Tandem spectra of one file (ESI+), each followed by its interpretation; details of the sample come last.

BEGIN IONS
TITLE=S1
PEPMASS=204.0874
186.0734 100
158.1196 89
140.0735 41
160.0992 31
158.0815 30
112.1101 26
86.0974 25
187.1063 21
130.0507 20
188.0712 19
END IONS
Neutral losses: CH2O2 to 158.0815. Peaks explained: 158.0815 C7H12NO3+, 130.0507 C5H8NO3+, 86.0974 C5H12N+. Ion formula probably C8H14NO5+. Retention 28 s.

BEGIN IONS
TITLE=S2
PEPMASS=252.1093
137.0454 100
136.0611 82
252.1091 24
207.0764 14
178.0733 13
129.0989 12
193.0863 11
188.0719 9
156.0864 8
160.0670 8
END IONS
Fragment formulas: 137.0454 C5H5N4O+, 136.0611 C5H6N5+. Likely formula C10H13N5O3 ([M+H]+, ion C10H14N5O3+). (p = 0.87). Retention 28 s.
Chance of each structure for C10H13N5O3 [M+H]+: cordycepin, Nc1ncnc2c1ncn2C1OC(CO)CC1O: 0.15 | Oxetanocin A, Nc1ncnc2c1ncn2C1OC(CO)C1CO: 0.08 | 5'-deoxyadenosine, CC1OC(n2cnc3c(N)ncnc32)C(O)C1O: 0.07 | Deoxyadenosine, Nc1ncnc2c1ncn2C1CC(O)C(CO)O1: 0.03 | Nc1ncnc2c1ncn2C1OCC(CO)C1O: 0.03 | none of these: 0.64

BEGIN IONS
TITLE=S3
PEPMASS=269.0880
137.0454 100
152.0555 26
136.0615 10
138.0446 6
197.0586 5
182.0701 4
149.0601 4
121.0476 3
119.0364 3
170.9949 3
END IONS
Neutral losses: C5H8O4 to 137.0454. Fragment formulas: 152.0555 C4H10NO5+, 136.0615 C4H10NO4+. Tentatively Inosine, O=c1nc[nH]c2c1ncn2C1OC(CO)C(O)C1O (C10H12N4O5, [M+H]+). (p = 0.69). Retention 29 s.
Chance of each structure for C10H12N4O5 [M+H]+: Inosine, O=c1nc[nH]c2c1ncn2C1OC(CO)C(O)C1O: 0.69 | Allopurinol riboside, OCC1OC(n2ncc3c(O)ncnc32)C(O)C1O: 0.11 | none of these: 0.20

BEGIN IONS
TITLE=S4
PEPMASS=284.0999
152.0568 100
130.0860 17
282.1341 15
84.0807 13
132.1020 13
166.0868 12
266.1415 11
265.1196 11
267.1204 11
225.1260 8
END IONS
Neutral losses: C5H8O4 to 152.0568. Assigned ions: 152.0568 C5H6N5O+, 130.0860 C6H12NO2+. Likely formula C10H13N5O5 ([M+H]+, ion C10H14N5O5+). (p = 0.87). Retention 29 s.
Chance of each structure for C10H13N5O5 [M+H]+: Guanosine, Nc1nc2c(ncn2C2OC(CO)C(O)C2O)c(=O)[nH]1: 0.10 | CC1OC(O)(n2cnc3c(=O)[nH]c(N)nc32)C(O)C1O: 0.03 | none of these: 0.87

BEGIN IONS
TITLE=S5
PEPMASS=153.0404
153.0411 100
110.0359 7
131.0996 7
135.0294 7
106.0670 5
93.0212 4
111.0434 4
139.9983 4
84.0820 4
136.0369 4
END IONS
Neutral losses: H2O to 135.0294, HNCO to 110.0359. Likely formula C5H4N4O2 ([M+H]+, ion C5H5N4O2+). Retention 30 s.

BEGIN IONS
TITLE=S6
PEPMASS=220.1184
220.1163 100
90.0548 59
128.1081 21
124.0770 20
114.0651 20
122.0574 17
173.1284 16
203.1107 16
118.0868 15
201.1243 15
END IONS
Peaks explained: 128.1081 C7H14NO+, 90.0548 C3H8NO2+. Ion formula probably C9H18NO5+. Retention 30 s.

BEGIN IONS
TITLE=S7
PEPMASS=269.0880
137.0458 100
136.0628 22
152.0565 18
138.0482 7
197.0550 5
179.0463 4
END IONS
Neutral losses: C5H8O4 to 137.0458. Assigned ions: 197.0550 C8H9N2O4+, 152.0565 C4H10NO5+. Likely Inosine, O=c1nc[nH]c2c1ncn2C1OC(CO)C(O)C1O (C10H12N4O5, [M+H]+). (p = 0.71). Retention 31 s.
Chance of each structure for C10H12N4O5 [M+H]+: Inosine, O=c1nc[nH]c2c1ncn2C1OC(CO)C(O)C1O: 0.71 | Allopurinol riboside, OCC1OC(n2ncc3c(O)ncnc32)C(O)C1O: 0.11 | none of these: 0.18

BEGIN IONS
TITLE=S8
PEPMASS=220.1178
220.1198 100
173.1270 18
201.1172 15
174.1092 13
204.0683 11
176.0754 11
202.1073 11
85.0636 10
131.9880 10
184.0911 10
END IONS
Neutral losses: H2O to 202.1073. Peaks explained: 202.1073 C9H16NO4+, 85.0636 C5H9O+. Ion formula probably C9H18NO5+. Retention 31 s.

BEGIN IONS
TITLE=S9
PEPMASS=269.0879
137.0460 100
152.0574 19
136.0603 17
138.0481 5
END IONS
Neutral losses: C5H8O4 to 137.0460. Fragments: 137.0460 C5H5N4O+, 136.0603 C4H10NO4+. Likely Inosine, O=c1nc[nH]c2c1ncn2C1OC(CO)C(O)C1O (C10H12N4O5, [M+H]+). (p = 0.89). Retention 32 s.
Chance of each structure for C10H12N4O5 [M+H]+: Inosine, O=c1nc[nH]c2c1ncn2C1OC(CO)C(O)C1O: 0.89 | none of these: 0.11

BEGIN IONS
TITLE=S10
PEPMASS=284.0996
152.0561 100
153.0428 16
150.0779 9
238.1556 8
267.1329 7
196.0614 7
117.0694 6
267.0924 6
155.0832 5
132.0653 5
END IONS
Neutral losses: C5H8O4 to 152.0561. Main product ions: 150.0779 C6H8N5+, 132.0653 C5H10NO3+. Likely formula C10H13N5O5 ([M+H]+, ion C10H14N5O5+). (p = 0.89). Retention 32 s.
Chance of each structure for C10H13N5O5 [M+H]+: Guanosine, Nc1nc2c(ncn2C2OC(CO)C(O)C2O)c(=O)[nH]1: 0.10 | 7-beta-Ribofuranosylguanine, Nc1nc2ncn(C3OC(CO)C(O)C3O)c2c(=O)[nH]1: 0.08 | none of these: 0.82

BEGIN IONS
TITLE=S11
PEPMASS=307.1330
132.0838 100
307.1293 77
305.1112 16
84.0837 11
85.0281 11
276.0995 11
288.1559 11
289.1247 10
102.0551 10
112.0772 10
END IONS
By mass alone: 102.0551 C4H8NO2+, 85.0281 C4H5O2+. Retention 33 s.

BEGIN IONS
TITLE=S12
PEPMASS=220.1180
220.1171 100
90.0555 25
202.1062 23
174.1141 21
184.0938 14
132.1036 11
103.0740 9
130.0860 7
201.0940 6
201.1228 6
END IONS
Assigned ions: 202.1062 C9H16NO4+, 130.0860 C6H12NO2+, 90.0555 C3H8NO2+. Likely formula C9H17NO5 ([M+H]+, ion C9H18NO5+). Retention 33 s.

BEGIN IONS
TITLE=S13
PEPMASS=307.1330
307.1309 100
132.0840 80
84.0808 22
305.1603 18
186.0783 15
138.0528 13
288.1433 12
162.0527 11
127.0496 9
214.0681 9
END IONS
By mass alone: 84.0808 C5H10N+. Retention 33 s.

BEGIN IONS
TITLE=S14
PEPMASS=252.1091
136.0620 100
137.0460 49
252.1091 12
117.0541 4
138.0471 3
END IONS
Main product ions: 137.0460 C5H5N4O+, 136.0620 C5H6N5+. Tentatively Deoxyadenosine, Nc1ncnc2c1ncn2C1CC(O)C(CO)O1 (C10H13N5O3, [M+H]+). (p = 0.53). Retention 37 s.
Chance of each structure for C10H13N5O3 [M+H]+: Deoxyadenosine, Nc1ncnc2c1ncn2C1CC(O)C(CO)O1: 0.53 | cordycepin, Nc1ncnc2c1ncn2C1OC(CO)CC1O: 0.10 | 5'-deoxyadenosine, CC1OC(n2cnc3c(N)ncnc32)C(O)C1O: 0.07 | none of these: 0.30

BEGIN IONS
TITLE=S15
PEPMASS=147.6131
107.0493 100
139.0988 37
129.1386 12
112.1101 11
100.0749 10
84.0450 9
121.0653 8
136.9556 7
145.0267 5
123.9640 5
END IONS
No annotation. Retention 37 s.

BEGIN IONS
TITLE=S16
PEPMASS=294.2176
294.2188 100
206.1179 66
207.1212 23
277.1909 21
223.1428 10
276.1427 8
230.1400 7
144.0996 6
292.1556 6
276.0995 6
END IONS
Neutral losses: NH3 to 277.1909. Assigned ions: 277.1909 C16H25N2O2+, 223.1428 C12H19N2O2+, 206.1179 C12H16NO2+. Ion formula probably C16H28N3O2+. (p = 0.62). Retention 37 s.
Chance of each structure for C16H27N3O2 [M+H]+: Cc1ccc(OCC(=O)NCCCNCCCCN)cc1 (in silico): 0.08 | COc1cccc(CC(=O)NCCCNCCCCN)c1 (in silico): 0.03 | none of these: 0.89

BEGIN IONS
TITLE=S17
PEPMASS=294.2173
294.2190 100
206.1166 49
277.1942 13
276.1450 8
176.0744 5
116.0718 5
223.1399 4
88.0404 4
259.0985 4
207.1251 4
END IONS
Peaks explained: 206.1166 C12H16NO2+, 116.0718 C5H10NO2+. Ion formula probably C16H28N3O2+. (p = 0.63). Retention 38 s.

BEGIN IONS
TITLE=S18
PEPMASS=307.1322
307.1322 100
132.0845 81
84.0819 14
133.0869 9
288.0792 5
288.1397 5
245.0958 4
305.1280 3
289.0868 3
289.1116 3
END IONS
By mass alone: 84.0819 C5H10N+. Tentative formulas, best first: C12H23N2O5S+ 0.16. Retention 39 s.

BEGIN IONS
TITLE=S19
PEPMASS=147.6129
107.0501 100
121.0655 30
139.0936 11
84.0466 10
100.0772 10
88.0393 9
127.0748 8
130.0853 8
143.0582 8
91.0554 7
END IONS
Unknown. Retention 39 s.

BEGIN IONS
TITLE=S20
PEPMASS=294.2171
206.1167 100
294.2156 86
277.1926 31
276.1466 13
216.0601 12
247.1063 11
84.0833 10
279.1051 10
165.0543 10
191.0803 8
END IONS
Fragments: 277.1926 C16H25N2O2+, 206.1167 C12H16NO2+. Ion formula probably C16H28N3O2+. (p = 0.60). Retention 39 s.
Chance of each structure for C16H27N3O2 [M+H]+: Cc1ccc(OCC(=O)NCCCNCCCCN)cc1 (in silico): 0.08 | Cc1ccccc1OCC(=O)NCCCNCCCCN (in silico): 0.03 | none of these: 0.89

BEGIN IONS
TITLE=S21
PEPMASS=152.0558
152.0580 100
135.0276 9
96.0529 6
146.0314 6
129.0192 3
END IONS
Ion formula probably C5H6N5O+. May be an in-source fragment. Retention 39 s.

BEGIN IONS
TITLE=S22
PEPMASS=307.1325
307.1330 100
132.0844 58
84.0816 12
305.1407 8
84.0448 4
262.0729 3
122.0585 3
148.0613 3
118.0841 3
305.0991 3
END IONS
By mass alone: 84.0816 C5H10N+, 84.0448 C4H6NO+. Tentative formulas, best first: C12H23N2O5S+ 0.21. Retention 40 s.

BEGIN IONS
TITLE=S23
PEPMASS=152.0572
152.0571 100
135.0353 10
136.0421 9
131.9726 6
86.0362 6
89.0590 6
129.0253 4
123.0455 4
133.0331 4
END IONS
The ion is C5H6N5O+. A better scan would help confirm this. Retention 40 s.

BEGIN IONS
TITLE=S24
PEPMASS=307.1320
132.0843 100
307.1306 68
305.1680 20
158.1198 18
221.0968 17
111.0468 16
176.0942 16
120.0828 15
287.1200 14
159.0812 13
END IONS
Unknown. Retention 41 s.

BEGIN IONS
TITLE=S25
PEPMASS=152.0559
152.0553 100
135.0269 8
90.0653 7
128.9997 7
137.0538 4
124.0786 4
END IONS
Ion formula probably C5H6N5O+. Retention 41 s.

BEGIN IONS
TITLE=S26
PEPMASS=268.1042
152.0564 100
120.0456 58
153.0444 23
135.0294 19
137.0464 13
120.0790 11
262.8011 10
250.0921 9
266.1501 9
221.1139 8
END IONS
Likely formula C10H13N5O4 ([M+H]+, ion C10H14N5O4+). (p = 0.83). Retention 42 s.
Chance of each structure for C10H13N5O4 [M+H]+: Nc1nc(=O)c2ncn(C3OC(CO)CC3O)c2[nH]1: 0.14 | Oxetanocin G, N=c1nc(O)c2ncn(C3OC(CO)C3CO)c2[nH]1: 0.05 | 2'-Deoxyguanosine, N=c1nc(O)c2ncn(C3CC(O)C(CO)O3)c2[nH]1: 0.05 | none of these: 0.76

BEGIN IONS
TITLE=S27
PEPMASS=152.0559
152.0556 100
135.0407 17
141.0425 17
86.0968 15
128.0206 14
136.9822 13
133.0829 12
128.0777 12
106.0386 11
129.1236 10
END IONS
The ion is C5H6N5O+. A better scan would help confirm this. Much of the strong signal is not assigned to this ion. Retention 42 s.

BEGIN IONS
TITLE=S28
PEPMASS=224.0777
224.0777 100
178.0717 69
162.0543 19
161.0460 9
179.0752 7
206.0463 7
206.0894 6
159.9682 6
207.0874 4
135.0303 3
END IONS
Neutral losses: CH2O2 to 178.0717. Fragments: 178.0717 C7H8N5O+, 161.0460 C7H5N4O+, 135.0303 C5H3N4O+. Likely formula C8H9N5O3 ([M+H]+, ion C8H10N5O3+). (p = 0.85). Retention 44 s.
Chance of each structure for C8H9N5O3 [M+H]+: 2-[(6-oxo-1,7-dihydropurin-2-yl)amino]propanoic acid, CC(Nc1nc2nc[nH]c2c(=O)[nH]1)C(=O)O: 0.20 | 2-(2-amino-6-oxo-7H-purin-1-yl)propanoic acid, CC(C(=O)O)n1c(N)nc2nc[nH]c2c1=O: 0.06 | none of these: 0.74

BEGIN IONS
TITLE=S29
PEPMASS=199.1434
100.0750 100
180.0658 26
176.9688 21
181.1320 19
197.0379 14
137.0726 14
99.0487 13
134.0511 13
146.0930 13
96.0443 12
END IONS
Neutral losses: H2O to 181.1320. Fragments: 100.0750 C5H10NO+, 96.0443 C5H6NO+. Ion formula probably C10H19N2O2+. Retention 45 s.

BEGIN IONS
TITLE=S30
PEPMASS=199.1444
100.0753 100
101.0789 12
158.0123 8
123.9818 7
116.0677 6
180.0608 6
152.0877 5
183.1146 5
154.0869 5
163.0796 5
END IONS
Peaks explained: 154.0869 C8H12NO2+, 100.0753 C5H10NO+. Ion formula probably C10H19N2O2+. (p = 0.64). Retention 46 s.

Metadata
Source: Mus musculus
Instrument: maXis
Study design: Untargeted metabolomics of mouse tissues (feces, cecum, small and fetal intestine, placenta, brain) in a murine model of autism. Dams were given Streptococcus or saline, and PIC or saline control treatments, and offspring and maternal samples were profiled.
Sample metadata: treatment: Streptococcus with PIC; material: cecum
Dataset: CalTech murine model autism study
Tags: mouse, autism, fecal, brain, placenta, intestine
